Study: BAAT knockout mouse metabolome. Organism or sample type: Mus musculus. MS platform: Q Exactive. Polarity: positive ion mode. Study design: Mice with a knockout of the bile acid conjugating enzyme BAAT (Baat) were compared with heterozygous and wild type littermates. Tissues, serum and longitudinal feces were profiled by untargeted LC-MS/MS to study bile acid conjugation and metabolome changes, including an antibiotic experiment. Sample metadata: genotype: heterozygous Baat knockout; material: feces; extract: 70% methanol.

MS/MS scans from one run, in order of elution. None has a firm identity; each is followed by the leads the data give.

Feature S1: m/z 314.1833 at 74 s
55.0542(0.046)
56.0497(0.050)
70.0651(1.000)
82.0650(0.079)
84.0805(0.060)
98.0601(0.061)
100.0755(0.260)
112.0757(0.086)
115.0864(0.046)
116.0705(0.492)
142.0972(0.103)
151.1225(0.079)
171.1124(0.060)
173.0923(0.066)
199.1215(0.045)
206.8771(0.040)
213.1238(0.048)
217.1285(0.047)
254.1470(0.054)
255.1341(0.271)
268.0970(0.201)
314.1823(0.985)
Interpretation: Ion formula probably C16H25N3NaO2+. Another ion of the same compound would help confirm this. Estimated probability 0.68.
Peaks: 55.0542 = C4H7+ | 56.0497 = C3H6N+ | 70.0651 = C4H8N+ | 82.0650 = C5H8N+ | 84.0805 = C5H10N+ | 98.0601 = C5H8NO+ | 100.0755 = C5H10NO+ | 112.0757 = C6H10NO+ | 115.0864 = C5H11N2O+ | 116.0705 = C5H10NO2+ | 142.0972 = C6H12N3O+ | 151.1225 = C9H15N2+ | 171.1124 = C8H15N2O2+ | 255.1341 = C13H18N3NaO+• | 314.1823 = C16H25N3NaO2+ (precursor)

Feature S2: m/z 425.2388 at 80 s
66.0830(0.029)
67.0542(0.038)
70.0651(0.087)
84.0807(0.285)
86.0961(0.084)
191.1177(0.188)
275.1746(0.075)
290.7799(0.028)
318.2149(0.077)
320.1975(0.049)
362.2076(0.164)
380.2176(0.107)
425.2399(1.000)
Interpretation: C20H33N4O6+; most likely C20H32N4O6 as [M+H]+. No structure assigned. Likely class: Carboxylic acids and derivatives. Estimated probability 0.71.
Peaks: 67.0542 = C5H7+ | 70.0651 = C4H8N+ | 84.0807 = C5H10N+ | 86.0961 = C5H12N+ | 191.1177 = C11H15N2O+ | 275.1746 = C16H23N2O2+ | 320.1975 = C17H26N3O3+ | 362.2076 = C19H28N3O4+ | 380.2176 = C19H30N3O5+ | 425.2399 = C20H33N4O6+ (precursor)

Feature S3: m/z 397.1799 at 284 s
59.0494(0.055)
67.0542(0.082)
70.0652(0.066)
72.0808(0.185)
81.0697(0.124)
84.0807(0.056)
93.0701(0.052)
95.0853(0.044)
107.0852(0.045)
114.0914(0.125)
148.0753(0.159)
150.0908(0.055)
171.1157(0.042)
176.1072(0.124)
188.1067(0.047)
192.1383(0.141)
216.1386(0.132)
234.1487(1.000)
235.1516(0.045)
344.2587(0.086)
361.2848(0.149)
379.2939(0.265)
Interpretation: Ion formula probably C19H29N2O5S+. Estimated probability 0.56.
Peaks: 59.0494 = C3H7O+ | 67.0542 = C5H7+ | 70.0652 = C4H8N+ | 72.0808 = C4H10N+ | 81.0697 = C6H9+ | 84.0807 = C5H10N+ | 93.0701 = C7H9+ | 95.0853 = C7H11+ | 107.0852 = C8H11+ | 114.0914 = C6H12NO+ | 148.0753 = C9H10NO+ | 150.0908 = C9H12NO+ | 176.1072 = C11H14NO+ | 188.1067 = C12H14NO+ | 192.1383 = C12H18NO+ | 216.1386 = C14H18NO+ | 234.1487 = C14H20NO2+

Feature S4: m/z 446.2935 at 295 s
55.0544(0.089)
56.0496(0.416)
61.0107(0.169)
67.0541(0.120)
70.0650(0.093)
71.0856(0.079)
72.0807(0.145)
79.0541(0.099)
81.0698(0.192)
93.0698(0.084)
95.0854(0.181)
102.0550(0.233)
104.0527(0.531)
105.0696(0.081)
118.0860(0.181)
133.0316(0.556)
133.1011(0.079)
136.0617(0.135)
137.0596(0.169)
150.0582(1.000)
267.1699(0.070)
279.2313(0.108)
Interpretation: C23H44NO5S+; most likely C23H43NO5S as [M+H]+. No structure assigned. Estimated probability 0.90.
Peaks: 55.0544 = C4H7+ | 56.0496 = C3H6N+ | 61.0107 = C2H5S+ | 67.0541 = C5H7+ | 70.0650 = C4H8N+ | 71.0856 = C5H11+ | 72.0807 = C4H10N+ | 79.0541 = C6H7+ | 81.0698 = C6H9+ | 93.0698 = C7H9+ | 95.0854 = C7H11+ | 102.0550 = C4H8NO2+ | 104.0527 = C4H10NS+ | 105.0696 = C8H9+ | 118.0860 = C5H12NO2+ | 133.0316 = C5H9O2S+ | 133.1011 = C10H13+ | 137.0596 = C8H9O2+ | 150.0582 = C5H12NO2S+ | 279.2313 = C18H31O2+

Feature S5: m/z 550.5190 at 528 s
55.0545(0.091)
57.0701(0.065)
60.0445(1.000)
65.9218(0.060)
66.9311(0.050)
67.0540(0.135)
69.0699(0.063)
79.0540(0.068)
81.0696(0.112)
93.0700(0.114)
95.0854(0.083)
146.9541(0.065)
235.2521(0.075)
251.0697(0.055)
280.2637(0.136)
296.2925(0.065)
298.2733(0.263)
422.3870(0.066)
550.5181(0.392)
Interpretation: Ion formula probably C35H68NO3+. Estimated probability 0.65.
Peaks: 55.0545 = C4H7+ | 57.0701 = C4H9+ | 60.0445 = C2H6NO+ | 67.0540 = C5H7+ | 69.0699 = C5H9+ | 79.0540 = C6H7+ | 81.0696 = C6H9+ | 93.0700 = C7H9+ | 95.0854 = C7H11+ | 280.2637 = C18H34NO+ | 298.2733 = C18H36NO2+ | 550.5181 = C35H68NO3+ (precursor)
